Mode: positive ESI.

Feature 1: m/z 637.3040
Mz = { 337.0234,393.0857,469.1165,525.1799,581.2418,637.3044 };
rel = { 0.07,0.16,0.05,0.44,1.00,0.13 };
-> Losses from the precursor: C4H8 to 581.2418. Ranked ion formulas (unconfirmed): C29H49O15+ 0.84. Top candidate: [M+H]+ of C29H48O15. Assuming C29H49O15+: peaks explained: 581.2418 C25H41O15+, 525.1799 C21H33O15+, 469.1165 C17H25O15+, 393.0857 C11H21O15+, 337.0234 C7H13O15+. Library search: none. Retention 1328 s.

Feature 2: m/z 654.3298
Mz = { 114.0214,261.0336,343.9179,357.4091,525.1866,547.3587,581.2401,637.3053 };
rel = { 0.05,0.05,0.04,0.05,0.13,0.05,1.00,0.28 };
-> Tentative composition C33H54NO8P2+. Retention 1329 s.
Candidates for C33H50O8P2 [M+NH4]+, with the chance of each: CC(C)(C)c1ccc(OP2(=O)OCC3(CO2)COP(=O)(Oc2ccc(C(C)(C)C)cc2C(C)(C)C)OC3)c(C(C)(C)C)c1 (0.33); none of these (0.67)
Assigned peaks: 581.2401 C29H43O8P2+ (loss of C4H11N); 637.3053 C33H51O8P2+ (loss of NH3)

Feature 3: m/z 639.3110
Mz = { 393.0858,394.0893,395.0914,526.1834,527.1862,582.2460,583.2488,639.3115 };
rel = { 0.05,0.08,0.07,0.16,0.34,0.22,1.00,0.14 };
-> Losses from the precursor: C4H8 to 583.2488. Ranked ion formulas (unconfirmed): C31H47N2O12+ 0.12. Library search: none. Retention 1330 s.

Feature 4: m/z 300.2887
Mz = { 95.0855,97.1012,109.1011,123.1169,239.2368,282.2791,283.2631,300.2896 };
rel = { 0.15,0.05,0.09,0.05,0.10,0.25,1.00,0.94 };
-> [M+H]+ of C18H37NO2; probably Palmitoylethanolamide, CCCCCCCCCCCCCCCC(=O)NCCO or a near isomer. Likely class: Organonitrogen compounds. Retention 1336 s.
Candidates for C18H37NO2 [M+H]+, with the chance of each: Palmitoylethanolamide, CCCCCCCCCCCCCCCC(=O)NCCO (0.75); 2-aminoethyl hexadecanoate, CCCCCCCCCCCCCCCC(=O)OCCN (0.04); none of these (0.21)
Assigned peaks: 95.0855 C7H11+; 97.1012 C7H13+; 109.1011 C8H13+; 123.1169 C9H15+; 239.2368 C16H31O+ (loss of C2H7NO); 282.2791 C18H36NO+ (loss of H2O); 283.2631 C18H35O2+ (loss of NH3); 300.2896 C18H38NO2+ (precursor)

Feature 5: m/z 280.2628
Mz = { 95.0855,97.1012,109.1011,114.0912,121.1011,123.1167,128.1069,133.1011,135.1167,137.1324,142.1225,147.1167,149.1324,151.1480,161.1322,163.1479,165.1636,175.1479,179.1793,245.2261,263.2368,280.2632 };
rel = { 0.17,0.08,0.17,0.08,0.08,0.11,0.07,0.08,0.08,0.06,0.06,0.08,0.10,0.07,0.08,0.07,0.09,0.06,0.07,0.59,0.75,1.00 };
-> C18H34NO+; most likely C18H33NO as [M+H]+. No structure assigned. Likely class: Fatty Acyls. Retention 1353 s.
Assigned peaks: 95.0855 C7H11+; 97.1012 C7H13+; 109.1011 C8H13+; 114.0912 C6H12NO+; 121.1011 C9H13+; 123.1167 C9H15+; 128.1069 C7H14NO+; 133.1011 C10H13+; 135.1167 C10H15+; 137.1324 C10H17+; 142.1225 C8H16NO+; 147.1167 C11H15+; 149.1324 C11H17+; 151.1480 C11H19+; 163.1479 C12H19+; 165.1636 C12H21+; 179.1793 C13H23+; 245.2261 C18H29+ (loss of H2O + NH3); 263.2368 C18H31O+ (loss of NH3); 280.2632 C18H34NO+ (precursor)

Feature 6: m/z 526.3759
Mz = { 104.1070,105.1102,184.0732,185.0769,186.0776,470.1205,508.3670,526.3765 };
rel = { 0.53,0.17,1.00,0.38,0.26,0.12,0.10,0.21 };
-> Composition C26H55NO7P+; not identified further. Likely class: Glycerophospholipids. The selected precursor is its M+2 isotope peak. Retention 1370 s.

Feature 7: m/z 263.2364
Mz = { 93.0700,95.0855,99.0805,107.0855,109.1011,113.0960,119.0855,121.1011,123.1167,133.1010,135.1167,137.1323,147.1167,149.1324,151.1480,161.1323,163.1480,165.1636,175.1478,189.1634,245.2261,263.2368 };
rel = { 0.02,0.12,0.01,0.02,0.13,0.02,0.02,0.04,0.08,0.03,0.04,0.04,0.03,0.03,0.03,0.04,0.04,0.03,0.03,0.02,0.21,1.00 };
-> Probably FA 18:2, C18H32O2, as [M+H-H2O]+. Retention 1378 s.
Assigned peaks: 93.0700 C7H9+; 95.0855 C7H11+; 99.0805 C6H11O+; 107.0855 C8H11+; 109.1011 C8H13+; 113.0960 C7H13O+; 119.0855 C9H11+; 121.1011 C9H13+; 123.1167 C9H15+; 133.1010 C10H13+; 135.1167 C10H15+; 137.1323 C10H17+; 147.1167 C11H15+; 149.1324 C11H17+; 151.1480 C11H19+; 161.1323 C12H17+; 163.1480 C12H19+; 165.1636 C12H21+ (loss of C6H10O); 175.1478 C13H19+ (loss of C5H12O); 189.1634 C14H21+ (loss of C4H10O); 245.2261 C18H29+ (loss of H2O); 263.2368 C18H31O+ (precursor)

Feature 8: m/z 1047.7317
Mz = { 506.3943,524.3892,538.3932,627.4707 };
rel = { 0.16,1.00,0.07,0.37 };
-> Composition C52H109N2O14P2+; not identified further. This scan alone may not settle the call. Much of the strong signal is not assigned to this ion. Retention 1380 s.

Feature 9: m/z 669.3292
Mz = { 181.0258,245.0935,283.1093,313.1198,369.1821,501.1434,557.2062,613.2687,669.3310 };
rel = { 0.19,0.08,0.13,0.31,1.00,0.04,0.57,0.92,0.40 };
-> Losses from the precursor: C4H8 to 613.2687. Ranked ion formulas (unconfirmed): C41H46N2NaO5+ 0.12. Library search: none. Retention 1382 s.

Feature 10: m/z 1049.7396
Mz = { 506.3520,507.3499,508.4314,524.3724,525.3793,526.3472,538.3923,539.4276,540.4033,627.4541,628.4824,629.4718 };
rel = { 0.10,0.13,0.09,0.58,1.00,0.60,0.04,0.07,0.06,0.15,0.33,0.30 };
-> Composition C52H109N2O14P2+; not identified further. The selected precursor is its M+2 isotope peak. Retention 1386 s.

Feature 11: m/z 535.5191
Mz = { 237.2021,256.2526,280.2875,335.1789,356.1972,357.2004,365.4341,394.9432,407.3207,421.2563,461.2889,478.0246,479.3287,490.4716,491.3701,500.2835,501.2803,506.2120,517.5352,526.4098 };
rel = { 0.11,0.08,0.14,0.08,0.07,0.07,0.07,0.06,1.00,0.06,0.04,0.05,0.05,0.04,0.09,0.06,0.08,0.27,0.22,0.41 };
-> Composition C34H67N2O2+; not identified further. This scan alone may not settle the call. Much of the strong signal is not assigned to this ion. Retention 1387 s.

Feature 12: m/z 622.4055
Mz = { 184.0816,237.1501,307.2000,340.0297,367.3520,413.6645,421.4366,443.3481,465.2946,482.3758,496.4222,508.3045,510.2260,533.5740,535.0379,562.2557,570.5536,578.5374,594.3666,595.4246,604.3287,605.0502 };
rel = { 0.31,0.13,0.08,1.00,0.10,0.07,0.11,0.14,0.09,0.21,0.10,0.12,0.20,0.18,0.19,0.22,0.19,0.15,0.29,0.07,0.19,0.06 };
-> Tentative composition C31H61NO9P+. This scan alone may not settle the call. Retention 1391 s.

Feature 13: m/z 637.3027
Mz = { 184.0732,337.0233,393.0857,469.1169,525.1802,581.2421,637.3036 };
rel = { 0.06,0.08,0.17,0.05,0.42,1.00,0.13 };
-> Losses from the precursor: C4H8 to 581.2421. Ranked ion formulas (unconfirmed): C27H50NaO15+ 0.70. Top candidate: [M+Na]+ of C27H50O15. Assuming C27H50NaO15+: fragments: 581.2421 C23H42NaO15+, 525.1802 C19H34NaO15+, 469.1169 C15H26NaO15+, 393.0857 C11H21O15+, 337.0233 C7H13O15+. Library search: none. Retention 1396 s.

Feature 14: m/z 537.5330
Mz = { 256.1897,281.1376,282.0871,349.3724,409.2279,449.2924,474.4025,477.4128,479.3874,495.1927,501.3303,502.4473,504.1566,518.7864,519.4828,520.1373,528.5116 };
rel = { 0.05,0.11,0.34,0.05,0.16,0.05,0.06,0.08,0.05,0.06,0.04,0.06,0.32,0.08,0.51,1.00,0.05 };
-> Tentative composition C34H69N2O2+. This scan alone may not settle the call. Much of the strong signal is not assigned to this ion. Retention 1398 s.

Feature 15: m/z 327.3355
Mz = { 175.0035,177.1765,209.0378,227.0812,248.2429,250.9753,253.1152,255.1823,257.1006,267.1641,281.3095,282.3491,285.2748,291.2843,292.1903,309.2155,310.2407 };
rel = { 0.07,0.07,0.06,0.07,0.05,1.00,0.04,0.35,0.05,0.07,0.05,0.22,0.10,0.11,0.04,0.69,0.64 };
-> Composition C20H43N2O+; not identified further. This scan alone may not settle the call. Much of the strong signal is not assigned to this ion. Retention 1409 s.

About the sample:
Organism or sample type: Mus musculus
Instrument: LTQ Orbitrap Velos
Treatment: wild-type West Nile virus
Material: brain cortex
Strain: C57BL/6J
Method: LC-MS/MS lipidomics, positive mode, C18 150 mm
Extract: MPLEx chloroform/methanol, lipid phase
Time: 2 days
Project: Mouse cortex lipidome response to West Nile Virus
